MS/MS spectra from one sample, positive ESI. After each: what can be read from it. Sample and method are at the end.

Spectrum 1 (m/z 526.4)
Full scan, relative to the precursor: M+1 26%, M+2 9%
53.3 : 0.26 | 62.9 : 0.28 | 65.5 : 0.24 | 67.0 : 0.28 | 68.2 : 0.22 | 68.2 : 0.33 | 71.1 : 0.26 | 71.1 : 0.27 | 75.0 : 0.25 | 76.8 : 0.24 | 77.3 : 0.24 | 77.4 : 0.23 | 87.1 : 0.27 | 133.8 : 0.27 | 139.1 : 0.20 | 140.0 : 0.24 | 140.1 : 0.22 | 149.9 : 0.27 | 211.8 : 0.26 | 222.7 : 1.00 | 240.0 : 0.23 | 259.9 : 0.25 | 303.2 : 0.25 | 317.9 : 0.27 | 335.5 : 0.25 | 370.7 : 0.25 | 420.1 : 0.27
Composition C27H60NO8+; not identified further. A better scan would help confirm this. Eluted at 11.1 min. CE 30.

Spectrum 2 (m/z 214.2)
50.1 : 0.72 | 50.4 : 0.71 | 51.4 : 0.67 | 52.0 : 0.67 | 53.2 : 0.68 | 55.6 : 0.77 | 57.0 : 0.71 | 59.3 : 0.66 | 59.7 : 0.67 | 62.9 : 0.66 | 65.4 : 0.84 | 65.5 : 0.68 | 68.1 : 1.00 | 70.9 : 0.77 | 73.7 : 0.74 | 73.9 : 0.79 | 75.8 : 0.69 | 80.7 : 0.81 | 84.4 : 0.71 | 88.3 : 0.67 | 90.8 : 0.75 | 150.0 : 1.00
Ion formula probably C13H28NO+. The call may need more than this one scan. The spectrum may be mixed. Eluted at 11.1 min. CE 30.

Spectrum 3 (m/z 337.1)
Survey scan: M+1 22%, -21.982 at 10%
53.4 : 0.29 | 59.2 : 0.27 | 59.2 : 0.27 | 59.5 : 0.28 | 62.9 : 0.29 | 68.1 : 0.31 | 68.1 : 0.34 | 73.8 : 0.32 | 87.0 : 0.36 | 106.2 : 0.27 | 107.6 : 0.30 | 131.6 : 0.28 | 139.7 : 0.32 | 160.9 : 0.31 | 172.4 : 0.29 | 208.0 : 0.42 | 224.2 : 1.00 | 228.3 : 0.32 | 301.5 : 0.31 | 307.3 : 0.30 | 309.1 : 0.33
Composition C18H18NaO5+; not identified further. This ion alone may not settle the call. Eluted at 11.1 min. CE 30.

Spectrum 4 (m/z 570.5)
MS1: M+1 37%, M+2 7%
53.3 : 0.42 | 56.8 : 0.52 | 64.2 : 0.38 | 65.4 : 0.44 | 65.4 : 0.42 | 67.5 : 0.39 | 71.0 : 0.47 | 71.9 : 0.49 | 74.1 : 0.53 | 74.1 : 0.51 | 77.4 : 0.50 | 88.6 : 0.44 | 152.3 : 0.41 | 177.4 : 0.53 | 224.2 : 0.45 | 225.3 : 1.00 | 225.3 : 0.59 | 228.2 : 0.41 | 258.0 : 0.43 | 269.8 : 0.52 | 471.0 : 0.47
Composition C29H64NO9+; not identified further. A better scan would help confirm this. Eluted at 11.1 min. CE 30.

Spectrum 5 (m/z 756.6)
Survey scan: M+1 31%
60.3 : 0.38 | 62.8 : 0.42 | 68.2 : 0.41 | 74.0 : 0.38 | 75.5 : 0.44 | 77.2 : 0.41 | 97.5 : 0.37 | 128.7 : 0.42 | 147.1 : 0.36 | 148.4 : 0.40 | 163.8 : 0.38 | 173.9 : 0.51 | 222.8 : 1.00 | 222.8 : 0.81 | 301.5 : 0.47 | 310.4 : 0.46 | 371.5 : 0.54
Composition C42H79NO8P+; not identified further. A better scan would help confirm this. Eluted at 11.1 min. CE 30.

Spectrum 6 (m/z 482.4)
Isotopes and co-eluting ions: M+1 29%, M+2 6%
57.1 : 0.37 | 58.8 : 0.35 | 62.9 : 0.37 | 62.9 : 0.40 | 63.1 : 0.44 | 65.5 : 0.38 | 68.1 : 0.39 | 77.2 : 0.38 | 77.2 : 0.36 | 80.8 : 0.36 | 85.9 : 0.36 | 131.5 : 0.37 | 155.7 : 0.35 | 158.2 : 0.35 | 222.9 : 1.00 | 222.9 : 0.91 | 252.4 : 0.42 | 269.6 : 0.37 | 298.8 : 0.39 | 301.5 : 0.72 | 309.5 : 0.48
Composition C25H56NO7+; not identified further. A better scan would help confirm this. Eluted at 11.1 min. CE 30.

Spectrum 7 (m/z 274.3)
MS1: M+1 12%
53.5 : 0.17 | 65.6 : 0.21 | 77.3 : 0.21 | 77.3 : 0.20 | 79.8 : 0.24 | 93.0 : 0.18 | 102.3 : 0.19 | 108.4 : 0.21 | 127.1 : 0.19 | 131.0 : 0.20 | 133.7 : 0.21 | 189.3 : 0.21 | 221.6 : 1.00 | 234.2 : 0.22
Composition C16H36NO2+; not identified further. A better scan would help confirm this. Eluted at 11.2 min. CE 30.

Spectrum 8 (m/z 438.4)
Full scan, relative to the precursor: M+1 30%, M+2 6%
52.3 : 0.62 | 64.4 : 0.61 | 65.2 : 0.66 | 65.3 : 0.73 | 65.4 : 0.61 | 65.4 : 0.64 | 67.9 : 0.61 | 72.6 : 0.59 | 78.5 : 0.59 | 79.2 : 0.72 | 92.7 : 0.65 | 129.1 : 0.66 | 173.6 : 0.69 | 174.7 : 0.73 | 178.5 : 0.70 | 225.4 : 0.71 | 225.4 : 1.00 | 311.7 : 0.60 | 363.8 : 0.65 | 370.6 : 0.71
Composition C23H52NO6+; not identified further. A better scan would help confirm this. Eluted at 11.1 min. CE 30.

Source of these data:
Acquired on: Thermo Q Exactive HF-X Orbitrap
Run type: pooled QC
Method: reversed phase C30, polarity switching
Sample metadata: sec fraction: QC Pool; material: Blood (plasma); chromatography: Reversed phase; Thermo Accucore C30 (150 x 2.1 mm, 2.6 µm)
Study: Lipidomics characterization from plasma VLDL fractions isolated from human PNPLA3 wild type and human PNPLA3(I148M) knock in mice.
